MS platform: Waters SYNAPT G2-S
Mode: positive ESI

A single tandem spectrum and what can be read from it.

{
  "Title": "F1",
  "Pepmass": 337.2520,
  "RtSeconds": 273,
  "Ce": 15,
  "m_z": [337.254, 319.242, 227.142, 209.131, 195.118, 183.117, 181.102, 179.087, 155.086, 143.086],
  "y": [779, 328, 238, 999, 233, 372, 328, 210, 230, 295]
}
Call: Best ion formula, uncertain: C24H33O+. This scan alone may not settle the call.
